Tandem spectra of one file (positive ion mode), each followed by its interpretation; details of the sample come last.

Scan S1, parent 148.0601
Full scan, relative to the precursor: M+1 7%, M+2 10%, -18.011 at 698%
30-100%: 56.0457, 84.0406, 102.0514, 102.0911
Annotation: Ion formula C5H10NO4+; adduct and structure open. Elutes at 395 s.

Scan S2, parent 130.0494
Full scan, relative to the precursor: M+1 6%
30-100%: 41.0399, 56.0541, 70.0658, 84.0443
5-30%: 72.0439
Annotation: Likely formula C5H7NO3 ([M+H]+, ion C5H8NO3+). Elutes at 396 s.
Annotated peaks: 41.0399: C3H5+ (loss of C2H3NO3) | 72.0439: C3H6NO+ (loss of C2H2O2) | 84.0443: C4H6NO+ (loss of CH2O2)
Chance of each structure: Pyroglutamic acid, O=C1CCC(C(=O)O)N1 as [M+H]+ (27%) | glutamic acid, NC(CCC(=O)O)C(=O)O as [M+H-H2O]+ (4%) | none of these (69%)

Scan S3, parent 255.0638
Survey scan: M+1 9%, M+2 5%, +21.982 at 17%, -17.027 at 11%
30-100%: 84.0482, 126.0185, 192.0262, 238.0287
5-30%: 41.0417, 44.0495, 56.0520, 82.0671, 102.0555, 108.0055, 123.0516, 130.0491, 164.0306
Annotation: Likely formula C7H14N2O6S ([M+H]+, ion C7H15N2O6S+). Class: Carboxylic acids and derivatives. Elutes at 396 s.
Annotated peaks: 44.0495: C2H6N+ | 102.0555: C4H8NO2+ | 126.0185: C5H4NO3+ | 130.0491: C5H8NO3+
Chance of each structure for C7H14N2O6S [M+H]+: Glutaurine, NC(CCC(=O)NCCS(=O)(=O)O)C(=O)O (52%) | 4-amino-5-oxo-5-(2-sulfoethylamino)pentanoic acid, NC(CCC(=O)O)C(=O)NCCS(=O)(=O)O (9%) | none of these (39%)

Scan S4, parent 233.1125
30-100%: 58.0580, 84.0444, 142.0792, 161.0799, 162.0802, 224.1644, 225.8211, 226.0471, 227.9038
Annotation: Ion formula probably C9H17N2O5+. A better scan would help confirm this. The spectrum may be mixed. Elutes at 397 s.

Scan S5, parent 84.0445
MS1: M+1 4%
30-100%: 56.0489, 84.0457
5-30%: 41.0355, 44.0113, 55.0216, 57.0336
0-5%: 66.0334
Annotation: Ion formula probably C4H6NO+. May be an in-source fragment. Elutes at 400 s.
Annotated peaks: 56.0489: C3H6N+ (loss of CO) | 57.0336: C3H5O+ (loss of HCN) | 66.0334: C4H4N+ (loss of H2O)

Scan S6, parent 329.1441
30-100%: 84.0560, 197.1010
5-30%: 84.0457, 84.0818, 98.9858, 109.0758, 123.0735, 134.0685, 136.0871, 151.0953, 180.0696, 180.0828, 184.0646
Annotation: Neutral losses: C5H8O4 to 197.1010. By mass alone: 109.0758 C6H9N2+, 84.0818 C5H10N+. Possible markers: 84.0818 (lysine or pipecolate immonium). Elutes at 400 s.

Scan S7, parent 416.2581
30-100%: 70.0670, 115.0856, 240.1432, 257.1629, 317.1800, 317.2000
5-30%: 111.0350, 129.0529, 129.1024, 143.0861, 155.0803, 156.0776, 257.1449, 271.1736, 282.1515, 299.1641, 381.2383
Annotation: By mass alone: 143.0861 C11H11+, 115.0856 C5H11N2O+. Elutes at 401 s.

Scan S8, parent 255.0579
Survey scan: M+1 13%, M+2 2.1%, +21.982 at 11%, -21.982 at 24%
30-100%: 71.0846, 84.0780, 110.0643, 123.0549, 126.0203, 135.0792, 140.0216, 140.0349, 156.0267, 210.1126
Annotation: Likely formula C8H12N2O6 ([M+Na]+, ion C8H12N2NaO6+). Another ion of the same compound would help confirm this. Elutes at 402 s.
Annotated peaks: 71.0846: C5H11+ | 123.0549: C6H7N2O+ | 135.0792: C7H12NaO+ | 140.0349: C6H6NO3+ | 156.0267: C4H7NNaO4+ (loss of C4H5NO2)

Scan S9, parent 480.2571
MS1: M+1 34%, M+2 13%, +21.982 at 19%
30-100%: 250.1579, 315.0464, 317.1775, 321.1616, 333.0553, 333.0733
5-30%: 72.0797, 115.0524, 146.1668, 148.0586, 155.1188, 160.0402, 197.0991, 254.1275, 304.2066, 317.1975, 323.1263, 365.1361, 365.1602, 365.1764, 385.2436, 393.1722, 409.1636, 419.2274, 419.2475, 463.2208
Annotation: By mass alone: 155.1188 C8H15N2O+, 72.0797 C4H10N+. Elutes at 402 s.

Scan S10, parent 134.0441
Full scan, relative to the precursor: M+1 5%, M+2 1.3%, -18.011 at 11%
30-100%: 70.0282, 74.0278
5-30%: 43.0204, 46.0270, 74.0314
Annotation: Ion formula C4H8NO4+; adduct and structure open. A better scan would help confirm this. Some main peaks are unassigned, so the spectrum may be mixed. Elutes at 402 s.

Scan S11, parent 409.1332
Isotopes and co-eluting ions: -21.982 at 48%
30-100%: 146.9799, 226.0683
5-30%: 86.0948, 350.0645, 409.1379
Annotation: Likely formula C13H27N2O9P ([M+Na]+, ion C13H27N2NaO9P+). Elutes at 403 s.
Annotated peaks: 226.0683: C8H13NNaO5+ | 409.1379: C13H27N2NaO9P+ (precursor)
Chance of each structure for C13H27N2O9P [M+Na]+: CC(=O)NC1C(OP(=O)([O-])OCC[N+](C)(C)C)OC(CO)C(O)C1O (in silico) (15%) | none of these (85%)

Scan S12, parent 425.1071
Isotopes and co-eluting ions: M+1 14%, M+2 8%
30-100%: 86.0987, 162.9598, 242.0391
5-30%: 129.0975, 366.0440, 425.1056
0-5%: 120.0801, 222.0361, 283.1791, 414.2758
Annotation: Ion formula C13H27KN2O9P+; adduct and structure open. Another ion of the same compound would help confirm this. Elutes at 404 s.

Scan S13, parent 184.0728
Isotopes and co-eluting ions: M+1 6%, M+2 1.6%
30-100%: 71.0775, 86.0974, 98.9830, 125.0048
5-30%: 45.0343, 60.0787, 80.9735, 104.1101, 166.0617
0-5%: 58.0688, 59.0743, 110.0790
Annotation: Ion formula C5H15NO4P+; adduct and structure open. A better scan would help confirm this. Elutes at 405 s.
Annotated peaks: 45.0343: C2H5O+ | 80.9735: H2O3P+ | 86.0974: C5H12N+ (loss of H3PO4) | 98.9830: H4O4P+ (loss of C5H11N) | 166.0617: C5H13NO3P+ (loss of H2O)

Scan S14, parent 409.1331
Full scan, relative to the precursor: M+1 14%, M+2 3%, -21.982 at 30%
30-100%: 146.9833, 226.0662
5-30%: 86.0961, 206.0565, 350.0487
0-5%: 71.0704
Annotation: Likely formula C13H27N2O9P ([M+Na]+, ion C13H27N2NaO9P+). Elutes at 408 s.
Annotated peaks: 86.0961: C5H12N+ | 146.9833: C4H4O4P+ | 226.0662: C8H13NNaO5+
Chance of each structure for C13H27N2O9P [M+Na]+: CC(=O)NC1C(OP(=O)([O-])OCC[N+](C)(C)C)OC(CO)C(O)C1O (in silico) (15%) | none of these (85%)

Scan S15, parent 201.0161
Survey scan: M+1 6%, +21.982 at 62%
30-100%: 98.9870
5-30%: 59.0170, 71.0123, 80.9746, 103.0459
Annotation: Ion formula probably C4H10O7P+. Some main peaks are unassigned, so the spectrum may be mixed. Elutes at 411 s.

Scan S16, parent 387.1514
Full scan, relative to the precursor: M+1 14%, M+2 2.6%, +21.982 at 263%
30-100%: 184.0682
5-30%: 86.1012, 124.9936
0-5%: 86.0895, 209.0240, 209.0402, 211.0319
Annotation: Ion formula C13H28N2O9P+; adduct and structure open. A better scan would help confirm this. Elutes at 411 s.

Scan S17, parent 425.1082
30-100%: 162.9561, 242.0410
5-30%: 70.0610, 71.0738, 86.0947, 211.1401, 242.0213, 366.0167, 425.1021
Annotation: Ranked ion formulas (unconfirmed): C16H23N2NaO8P+, score 0.20. Elutes at 412 s.

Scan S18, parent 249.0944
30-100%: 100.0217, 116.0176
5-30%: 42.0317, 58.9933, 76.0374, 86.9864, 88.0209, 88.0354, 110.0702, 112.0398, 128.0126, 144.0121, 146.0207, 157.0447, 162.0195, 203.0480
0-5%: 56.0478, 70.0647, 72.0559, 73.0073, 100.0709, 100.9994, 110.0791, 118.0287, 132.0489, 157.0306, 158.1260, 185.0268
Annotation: Ion formula C9H14N4NaO3+; adduct and structure open. Another ion of the same compound would help confirm this. Some main peaks are unassigned, so the spectrum may be mixed. The spectrum may be mixed. Elutes at 413 s.

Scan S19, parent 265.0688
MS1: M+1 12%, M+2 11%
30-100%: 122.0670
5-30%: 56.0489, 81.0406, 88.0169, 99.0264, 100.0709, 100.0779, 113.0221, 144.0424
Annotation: Likely Carnosine, NCCC(=O)NC(Cc1cnc[nH]1)C(=O)O (C9H14N4O3, [M+K]+). Class: Peptidomimetics. Another ion of the same compound would help confirm this. Elutes at 413 s.
Annotated peaks: 56.0489: C3H6N+ | 144.0424: C4H11KNO2+

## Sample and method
Source: Homo sapiens
MS platform: ABI Sciex 6600 TripleTOF
Material: Cultured cells
Genotype: wild type
Strain: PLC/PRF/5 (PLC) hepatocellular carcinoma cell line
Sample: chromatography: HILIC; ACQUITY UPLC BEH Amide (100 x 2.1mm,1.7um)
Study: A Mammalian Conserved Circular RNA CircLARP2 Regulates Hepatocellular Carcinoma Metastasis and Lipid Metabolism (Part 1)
